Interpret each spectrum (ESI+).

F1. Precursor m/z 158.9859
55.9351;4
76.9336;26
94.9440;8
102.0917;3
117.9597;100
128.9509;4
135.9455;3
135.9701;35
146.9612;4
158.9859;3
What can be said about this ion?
Reads as inorganic or metal-containing ion. Confidence 0.80. RT 388 s.

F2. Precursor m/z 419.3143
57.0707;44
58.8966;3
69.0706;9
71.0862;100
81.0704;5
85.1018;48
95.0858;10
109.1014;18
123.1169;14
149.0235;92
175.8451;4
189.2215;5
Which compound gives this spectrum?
Likely formula C26H42O4 ([M+H]+, ion C26H43O4+). Confidence 0.96. RT 387 s.
Ranked candidates for C26H42O4 [M+H]+: 0.30 Diisononyl phthalate, CC(C)CCCCCCOC(=O)c1ccccc1C(=O)OCCCCCCC(C)C; 0.05 Bis(3,5,5-trimethylhexyl) phthalate, CC(CCOC(=O)c1ccccc1C(=O)OCCC(C)CC(C)(C)C)CC(C)(C)C; 0.03 bis(2,4-dimethylheptyl) benzene-1,2-dicarboxylate, CCCC(C)CC(C)COC(=O)c1ccccc1C(=O)OCC(C)CC(C)CCC; 0.62 not listed

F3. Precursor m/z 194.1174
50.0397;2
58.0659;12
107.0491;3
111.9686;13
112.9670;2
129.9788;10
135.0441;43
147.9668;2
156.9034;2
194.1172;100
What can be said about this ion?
Ion formula C11H16NO2+; adduct and structure open. A better scan would help confirm this. Confidence 0.97. RT 385 s.
Ranked candidates for C11H16NO2 [M]+: 0.47 (4-carboxyphenyl)methyl-trimethylazanium, C[N+](C)(C)Cc1ccc(C(=O)O)cc1; 0.53 not listed

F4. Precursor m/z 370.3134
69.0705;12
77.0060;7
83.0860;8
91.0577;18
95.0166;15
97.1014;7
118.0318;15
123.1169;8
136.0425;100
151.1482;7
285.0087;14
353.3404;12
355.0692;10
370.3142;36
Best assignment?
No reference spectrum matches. No formula scored well. Low-mass fragments fit 151.1482 C11H19+, 123.1169 C9H15+, 97.1014 C7H13+, 83.0860 C6H11+, 69.0705 C5H9+. RT 378 s.

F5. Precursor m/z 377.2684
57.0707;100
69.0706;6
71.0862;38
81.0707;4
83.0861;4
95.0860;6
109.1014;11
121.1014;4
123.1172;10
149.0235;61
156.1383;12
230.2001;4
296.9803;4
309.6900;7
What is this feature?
Likely formula C23H36O4 ([M+H]+, ion C23H37O4+). Likely class: Benzene and substituted derivatives. Confidence 0.95. RT 401 s.
Ranked candidates for C23H36O4 [M+H]+: 0.12 CC(C)CCCCCOC(=O)c1ccccc1C(=O)OCCCCC(C)C (in silico); 0.88 not listed

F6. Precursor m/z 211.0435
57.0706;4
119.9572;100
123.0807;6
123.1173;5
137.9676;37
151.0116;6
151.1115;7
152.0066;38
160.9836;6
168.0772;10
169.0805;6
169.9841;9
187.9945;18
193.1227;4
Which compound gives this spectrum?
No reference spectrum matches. No formula scored well. Low-mass fragments fit 123.0807 C8H11O+. RT 382 s.

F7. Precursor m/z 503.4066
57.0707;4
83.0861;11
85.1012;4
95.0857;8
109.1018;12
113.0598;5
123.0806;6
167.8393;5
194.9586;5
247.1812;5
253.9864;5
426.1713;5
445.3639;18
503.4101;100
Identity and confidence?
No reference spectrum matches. No formula scored well. Low-mass fragments fit 123.0806 C8H11O+, 113.0598 C6H9O2+, 109.1018 C8H13+, 95.0857 C7H11+, 83.0861 C6H11+. RT 398 s.

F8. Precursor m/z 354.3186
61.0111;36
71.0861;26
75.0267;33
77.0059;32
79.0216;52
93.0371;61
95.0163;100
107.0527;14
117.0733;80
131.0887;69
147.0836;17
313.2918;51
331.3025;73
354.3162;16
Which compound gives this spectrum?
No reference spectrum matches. No formula scored well. Low-mass fragments fit 71.0861 C5H11+. RT 382 s.

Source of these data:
Instrument: Q Exactive
Study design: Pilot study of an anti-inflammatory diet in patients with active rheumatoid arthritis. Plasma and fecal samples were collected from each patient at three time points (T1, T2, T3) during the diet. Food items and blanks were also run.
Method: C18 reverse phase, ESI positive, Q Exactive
Run type: blank
Dataset: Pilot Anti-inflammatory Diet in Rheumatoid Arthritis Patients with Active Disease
